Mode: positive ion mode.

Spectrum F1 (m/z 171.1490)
55.018:3 55.055:26[C4H7+] 67.055:3 67.994:8 69.070:8[C5H9+] 72.045:100[C3H6NO+ loss of C6H13N] 78.997:11 79.055:3 81.070:3 83.049:3 83.086:22[C6H11+ loss of C3H8N2O] 87.044:3 89.071:93[C3H9N2O+ loss of C6H10] 93.037:5 93.070:6[C7H9+ loss of C2H10N2O] 95.050:3 97.008:60 107.086:4 107.951:5 111.081:3 120.024:19 125.961:4 130.008:32 130.966:10 148.018:45 148.977:18 153.091:4 171.149:96[precursor]
Result: C9H19N2O+; most likely C9H18N2O as [M+H]+. No structure assigned. Estimated probability 0.77. Eluted at 4.7 min.
Chance of each structure for C9H18N2O [M+H]+: 0.42 3-Cyclohexyl-1,1-dimethylurea, CN(C)C(=O)NC1CCCCC1 | 0.58 none of these

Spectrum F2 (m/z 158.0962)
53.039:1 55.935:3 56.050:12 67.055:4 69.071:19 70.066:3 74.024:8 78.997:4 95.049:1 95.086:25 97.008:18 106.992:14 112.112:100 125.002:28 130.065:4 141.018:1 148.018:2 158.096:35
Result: Tentative composition C11H12N+. Possibly formed in the source. Much of the strong signal is not assigned to this ion. Eluted at 4.7 min.

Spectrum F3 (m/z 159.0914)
55.935:10 67.982:2 72.045:3 101.019:2 115.054:6[C9H7+ loss of CH4N2] 117.057:8[C8H7N+•] 118.065:6[C8H8N+ loss of C2H3N] 128.951:3 130.065:17[C9H8N+ loss of CH3N] 132.081:73[C9H10N+ loss of HCN] 141.018:4 142.065:12[C10H8N+ loss of NH3] 159.091:100[precursor]
Result: C10H11N2+; most likely C10H10N2 as [M+H]+. No structure assigned. Estimated probability 0.81. Eluted at 4.6 min.
Chance of each structure for C10H10N2 [M+H]+: 0.15 1,2,3,4-tetrahydropyrrolo[2,3-b]indole, c1ccc2c3c([nH]c2c1)NCC3 | 0.85 none of these

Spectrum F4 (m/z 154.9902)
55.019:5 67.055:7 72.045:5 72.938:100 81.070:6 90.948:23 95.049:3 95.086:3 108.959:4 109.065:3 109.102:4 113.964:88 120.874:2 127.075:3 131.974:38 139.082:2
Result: Likely inorganic or metal-containing ion. Estimated probability 0.80. Eluted at 4.6 min.

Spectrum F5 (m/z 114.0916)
55.055:3[C4H7+ loss of C2H5NO] 58.066:2[C3H8N+ loss of C3H4O] 68.050:5[C4H6N+ loss of C2H6O] 69.070:7[C5H9+ loss of CH3NO] 70.066:4[C4H8N+ loss of C2H4O] 72.081:7[C4H10N+ loss of C2H2O] 72.938:11 79.055:9[C6H7+ loss of H2O + NH3] 83.086:2 86.061:3[C4H8NO+ loss of C2H4] 90.948:4 91.058:2 96.081:6[C6H10N+ loss of H2O] 97.065:2[C6H9O+ loss of NH3] 114.091:100[precursor]
Result: C6H12NO+; most likely C6H11NO as [M+H]+. No structure assigned. Estimated probability 0.74. Eluted at 4.8 min.
Chance of each structure: 0.33 Caprolactam, OC1=NCCCCC1 as [M+H]+ | 0.04 Aminocaproic acid, NCCCCCC(=O)O as [M+H-H2O]+ | 0.63 none of these

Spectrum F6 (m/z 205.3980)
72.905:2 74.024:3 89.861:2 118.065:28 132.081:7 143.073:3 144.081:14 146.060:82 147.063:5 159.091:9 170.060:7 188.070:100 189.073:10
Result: Unknown. Eluted at 4.6 min.

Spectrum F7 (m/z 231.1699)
55.055:15[C4H7+] 56.050:45[C3H6N+] 68.028:3 69.070:8[C5H9+] 72.081:8[C4H10N+] 85.029:14[C4H5O2+] 86.097:49[C5H12N+] 100.076:68[C5H10NO+] 100.854:4 110.958:3 112.076:9[C6H10NO+] 132.102:16[C6H14NO2+ loss of C5H9NO] 139.112:4[C9H15O+ loss of C2H8N2O2] 168.138:34[C10H18NO+ loss of CH5NO2] 200.072:3 214.143:100[C11H20NO3+ loss of NH3] 231.170:39[precursor]
Result: [M+H]+ of C11H22N2O3; a weak lead is 2-(5-aminopentanoylamino)-4-methylpentanoic acid, CC(C)CC(NC(=O)CCCCN)C(=O)O or something close to it. Likely class: Carboxylic acids and derivatives. Estimated probability 0.56. Eluted at 4.7 min.
Chance of each structure for C11H22N2O3 [M+H]+: 0.56 2-(5-aminopentanoylamino)-4-methylpentanoic acid, CC(C)CC(NC(=O)CCCCN)C(=O)O | 0.44 none of these

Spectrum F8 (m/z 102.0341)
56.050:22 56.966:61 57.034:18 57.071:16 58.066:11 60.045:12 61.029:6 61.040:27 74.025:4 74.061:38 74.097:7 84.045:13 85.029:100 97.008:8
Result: Not annotated. Eluted at 4.7 min.

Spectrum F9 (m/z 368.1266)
69.045:15[C3H5N2+] 70.066:4[C4H8N+] 79.055:7[C6H7+] 87.027:14[C4H7S+] 91.055:19[C7H7+] 100.040:8[C4H6NO2+] 106.065:80[C7H8N+] 114.037:24[C5H8NS+] 118.065:6[C8H8N+] 128.053:26[C6H10NS+] 130.067:5 132.081:7[C9H10N+] 134.060:8[C8H8NO+] 147.091:20[C9H11N2+] 151.086:7[C8H11N2O+] 160.042:30[C6H10NO2S+] 174.058:21[C7H12NO2S+] 175.086:18[C10H11N2O+] 189.069:18[C7H13N2O2S+] 191.084:6[C7H15N2O2S+] 209.092:5[C10H13N2O3+] 216.083:6 227.117:4 261.105:5 279.116:7[C14H19N2O2S+ loss of C2H3NO3] 307.110:23[C15H19N2O3S+ loss of CH3NO2] 324.137:100[C15H22N3O3S+ loss of CO2] 368.126:22[precursor]
Result: [M+H]+ of C16H21N3O5S; a weak lead is CC1(C)SC(C(NC(=O)C(N)c2ccccc2)C(=O)O)NC1C(=O)O or something close to it. Likely class: Carboxylic acids and derivatives. Estimated probability 0.58. Eluted at 4.6 min.
Chance of each structure for C16H21N3O5S [M+H]+: 0.58 CC1(C)SC(C(NC(=O)C(N)c2ccccc2)C(=O)O)NC1C(=O)O | 0.42 none of these

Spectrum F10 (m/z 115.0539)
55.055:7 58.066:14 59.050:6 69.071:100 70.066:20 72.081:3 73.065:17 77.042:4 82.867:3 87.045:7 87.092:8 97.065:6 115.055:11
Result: Unassigned. Eluted at 4.6 min.

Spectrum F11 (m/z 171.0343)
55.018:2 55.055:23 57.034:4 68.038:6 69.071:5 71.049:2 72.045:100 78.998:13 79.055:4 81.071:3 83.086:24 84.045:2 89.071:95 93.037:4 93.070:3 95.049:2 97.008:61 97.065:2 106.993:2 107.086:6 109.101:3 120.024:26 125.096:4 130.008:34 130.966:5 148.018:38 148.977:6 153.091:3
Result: No confident match or formula. Eluted at 4.8 min.

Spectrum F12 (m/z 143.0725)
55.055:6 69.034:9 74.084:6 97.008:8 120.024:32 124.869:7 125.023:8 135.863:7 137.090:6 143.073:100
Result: Unknown. Eluted at 4.6 min.

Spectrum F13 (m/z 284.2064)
84.081:2 89.060:41[C4H9O2+] 115.106:2 133.086:28[C6H13O3+] 151.097:2 177.112:4 199.186:2 212.194:2 239.148:100[C10H23O6+ loss of C2H7N] 284.206:11[precursor]
Result: [M+NH4]+ of C12H26O6; best candidate, uncertain: 3,6,9,12,15-Pentaoxaheptadecan-1-ol, CCOCCOCCOCCOCCOCCO. Likely class: Organooxygen compounds. Estimated probability 0.54. Eluted at 4.6 min.
Chance of each structure for C12H26O6 [M+NH4]+: 0.54 3,6,9,12,15-Pentaoxaheptadecan-1-ol, CCOCCOCCOCCOCCOCCO | 0.46 none of these

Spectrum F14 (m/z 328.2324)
72.081:8 89.060:37[C4H9O2+] 110.072:10 133.086:14[C6H13O3+] 177.113:6[C8H17O4+] 182.223:5 241.909:6 246.286:5 277.227:6 283.174:100[C12H27O7+ loss of C2H7N] 328.232:36[precursor]
Result: [M+NH4]+ of C14H30O7; best candidate, uncertain: CCOCCOCCOCCOCCOCCOCCO. Likely class: Organooxygen compounds. Estimated probability 0.60. Eluted at 4.7 min.
Chance of each structure for C14H30O7 [M+NH4]+: 0.60 CCOCCOCCOCCOCCOCCOCCO | 0.40 none of these

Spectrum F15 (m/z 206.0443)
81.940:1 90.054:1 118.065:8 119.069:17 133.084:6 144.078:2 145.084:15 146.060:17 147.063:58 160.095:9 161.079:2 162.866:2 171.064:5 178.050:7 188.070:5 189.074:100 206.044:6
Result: Tentative composition C10H8NO4+. This scan alone may not settle the call. Much of the strong signal is not assigned to this ion. Eluted at 4.7 min.

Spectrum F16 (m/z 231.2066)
55.055:8[C4H7+] 60.081:13[C3H10N+] 69.090:9 72.081:12[C4H10N+] 84.081:100[C5H10N+] 85.029:99[C4H5O2+] 86.097:21[C5H12N+] 125.024:5 130.086:32[C6H12NO2+] 173.081:7 186.185:7[C11H24NO+ loss of CH3NO] 231.206:38[precursor]
Result: Tentative composition C12H27N2O2+. This spectrum alone may not be enough to confirm it. Estimated probability 0.84. Eluted at 4.6 min.
Chance of each structure for C12H26N2O2 [M+H]+: 0.15 2-amino-6-(dipropylamino)hexanoic acid, CCCN(CCC)CCCCC(N)C(=O)O | 0.14 2-amino-6-(hexylamino)hexanoic acid, CCCCCCNCCCCC(N)C(=O)O | 0.71 none of these

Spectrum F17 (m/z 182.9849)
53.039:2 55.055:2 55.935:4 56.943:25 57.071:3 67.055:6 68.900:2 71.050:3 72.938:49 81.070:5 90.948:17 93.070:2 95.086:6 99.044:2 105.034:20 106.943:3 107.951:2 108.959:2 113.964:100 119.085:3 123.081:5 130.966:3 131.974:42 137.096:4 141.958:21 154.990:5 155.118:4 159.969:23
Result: Likely inorganic or metal-containing ion. This scan alone may not settle the call. Estimated probability 0.78. Eluted at 4.7 min.

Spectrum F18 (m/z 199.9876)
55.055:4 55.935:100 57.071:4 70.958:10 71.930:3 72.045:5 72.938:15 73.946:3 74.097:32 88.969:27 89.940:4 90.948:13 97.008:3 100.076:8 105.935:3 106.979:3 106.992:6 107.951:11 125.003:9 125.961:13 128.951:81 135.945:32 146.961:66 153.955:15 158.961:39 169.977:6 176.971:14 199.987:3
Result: Likely inorganic or metal-containing ion. Estimated probability 0.80. Eluted at 4.7 min.

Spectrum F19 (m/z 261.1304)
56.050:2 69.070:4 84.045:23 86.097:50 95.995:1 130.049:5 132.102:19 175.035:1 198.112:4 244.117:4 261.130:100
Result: No annotation. Eluted at 4.6 min.

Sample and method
MS platform: Q Exactive
Preparation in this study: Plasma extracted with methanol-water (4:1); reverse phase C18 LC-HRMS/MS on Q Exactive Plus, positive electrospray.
Run type: pooled QC
Method: C18 positive, Q Exactive Plus
Study: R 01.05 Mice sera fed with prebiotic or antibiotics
